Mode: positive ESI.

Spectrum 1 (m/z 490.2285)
85.0289 = 100 = C4H5O2+, 129.0547 = 76 = C6H9O3+, 71.0498 = 50 = C4H7O+,
147.0651 = 25 = C6H11O4+, 165.0912 = 15 = C10H13O2+, 164.0921 = 7 = C6H14NO4+,
75.0447 = 5 = C3H7O2+, 111.0443 = 5 = C6H7O2+, 83.0496 = 4 = C5H7O+,
127.0389 = 4 = C6H7O3+, 57.0342 = 4, 145.0495 = 3,
163.0602 = 2, 162.0764 = 2, 97.0288 = 2,
137.0593 = 2, 87.0446 = 2, 449.1500 = 2
ID: [M+NH4]+ of C22H32O11; a weak lead is Eugenol rutinoside, C=CCc1ccc(OC2OC(COC3OC(C)C(O)C(O)C3O)C(O)C(O)C2O)c(OC)c1 or something close to it. (p = 0.52). Retention 289 s.
Possible structures for C22H32O11 [M+NH4]+ (probability): Eugenol rutinoside, C=CCc1ccc(OC2OC(COC3OC(C)C(O)C(O)C3O)C(O)C(O)C2O)c(OC)c1 (0.35); something else (0.65)

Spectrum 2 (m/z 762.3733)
537.2886 = 100, 457.3312 = 49 = C29H45O4+, 421.3086 = 39 = C29H41O2+,
439.3206 = 25 = C29H43O3+, 467.3148 = 25 = C30H43O4+, 397.1688 = 20,
403.2992 = 14 = C29H39O+, 153.1275 = 11 = C10H17O+, 317.2112 = 9 = C20H29O3+,
747.2431 = 9, 519.2801 = 8, 466.7752 = 8,
131.0138 = 7, 373.7173 = 7, 112.9980 = 6
ID: Likely formula C36H56O14S ([M+NH4]+, ion C36H60NO14S+). (p = 0.72). Retention 293 s.

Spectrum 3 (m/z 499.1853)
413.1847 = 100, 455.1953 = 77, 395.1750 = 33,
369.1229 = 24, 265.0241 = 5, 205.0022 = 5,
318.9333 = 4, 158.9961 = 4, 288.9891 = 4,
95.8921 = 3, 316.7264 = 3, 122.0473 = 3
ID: Mass differences fit CO2 to 455.1953, C3H2O3 to 413.1847. Retention 294 s.

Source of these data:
Source: Melissa officinalis
MS platform: Orbitrap Fusion
Study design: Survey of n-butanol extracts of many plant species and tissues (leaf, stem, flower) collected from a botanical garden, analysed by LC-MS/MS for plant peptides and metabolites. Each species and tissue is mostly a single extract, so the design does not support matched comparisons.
Setting: botanical garden, adult live plants
Material: stem
Project: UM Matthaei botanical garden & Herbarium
Keywords: Plant peptides
Repository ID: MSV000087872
